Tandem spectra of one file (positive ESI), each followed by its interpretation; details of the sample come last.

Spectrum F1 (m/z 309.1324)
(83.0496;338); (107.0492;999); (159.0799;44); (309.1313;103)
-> Tentative formulas, best first: C16H21O6+ (96% of fragment height). If right, neutral C16H20O6, [M+H]+. If C16H21O6+: peaks explained: 159.0799 C11H11O+, 107.0492 C7H7O+, 83.0496 C5H7O+. tR 4522 s.

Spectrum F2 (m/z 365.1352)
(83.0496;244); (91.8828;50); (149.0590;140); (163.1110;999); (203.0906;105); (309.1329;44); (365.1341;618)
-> By mass alone: 83.0496 C5H7O+. Tentative formulas, best first: C17H21N2O7+ (76% of fragment height); C18H25N2O2S2+ (76% of fragment height); C20H22NaO5+ (70% of fragment height). tR 4522 s.

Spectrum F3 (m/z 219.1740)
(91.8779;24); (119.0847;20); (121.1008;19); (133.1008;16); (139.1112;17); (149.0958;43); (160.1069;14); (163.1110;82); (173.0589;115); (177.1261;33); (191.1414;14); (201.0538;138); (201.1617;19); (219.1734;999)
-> C15H23O+; most likely C15H22O as [M+H]+. No structure assigned. tR 4539 s.

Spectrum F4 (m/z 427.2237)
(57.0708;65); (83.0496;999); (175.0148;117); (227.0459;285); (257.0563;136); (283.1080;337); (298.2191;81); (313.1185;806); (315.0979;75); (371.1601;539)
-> Best ion formula, uncertain: C22H36O6P+. tR 4587 s.
Assigned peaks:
  57.0708: C4H9+
  83.0496: C5H7O+
  175.0148: C6H8O4P+
  227.0459: C10H12O4P+
  257.0563: C11H14O5P+
  283.1080: C14H20O4P+
  313.1185: C15H22O5P+
  315.0979: C14H20O6P+
  371.1601: C18H28O6P+ loss of C4H8

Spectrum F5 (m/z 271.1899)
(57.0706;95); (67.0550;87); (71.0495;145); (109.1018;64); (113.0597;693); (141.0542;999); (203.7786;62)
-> C15H27O4+; most likely C15H26O4 as [M+H]+. No structure assigned. tR 4603 s.
Assigned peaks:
  57.0706: C4H9+
  67.0550: C5H7+
  71.0495: C4H7O+
  109.1018: C8H13+
  113.0597: C6H9O2+
  141.0542: C7H9O3+

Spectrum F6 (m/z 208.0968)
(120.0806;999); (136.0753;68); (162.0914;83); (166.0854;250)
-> Likely N-acetylphenylalanine, CC(=O)NC(Cc1ccccc1)C(=O)O or a close isomer (C11H13NO3, [M+H]+). Class: Carboxylic acids and derivatives. tR 4604 s.
Assigned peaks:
  120.0806: C8H10N+ loss of C3H4O3
  136.0753: C8H10NO+ loss of C3H4O2
  162.0914: C10H12NO+ loss of CH2O2
  166.0854: C9H12NO2+ loss of C2H2O
Structure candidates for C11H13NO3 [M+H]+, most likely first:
  N-acetylphenylalanine, CC(=O)NC(Cc1ccccc1)C(=O)O: 46%
  none of these: 54%

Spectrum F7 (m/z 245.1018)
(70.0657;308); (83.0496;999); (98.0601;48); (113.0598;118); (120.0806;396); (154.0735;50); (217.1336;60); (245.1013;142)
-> Mass differences fit C5H8O4 to 113.0598, C6H10O5 to 83.0496. By mass alone: 120.0806 C8H10N+, 113.0598 C6H9O2+, 83.0496 C5H7O+, 70.0657 C4H8N+. Often a marker: 120.0806 (phenylalanine immonium), 70.0657 (proline immonium); isomers are possible. Tentative formulas, best first: C12H13N4O2+ (87% of fragment height). tR 4618 s.

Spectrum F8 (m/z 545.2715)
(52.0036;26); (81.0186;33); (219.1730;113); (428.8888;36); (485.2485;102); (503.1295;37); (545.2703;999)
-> Best ion formula, uncertain: C28H42NaO9+. tR 4623 s.
Assigned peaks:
  81.0186: CH5O4+
  219.1730: C15H23O+
  485.2485: C26H38NaO7+ loss of C2H4O2
  545.2703: C28H42NaO9+ precursor

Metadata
Species: Streptomyces coelicolor
Instrument: Diones UltiMate 3000
Preparation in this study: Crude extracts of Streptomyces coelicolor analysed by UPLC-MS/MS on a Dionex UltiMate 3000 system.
Title: Streptomyces data August 2019
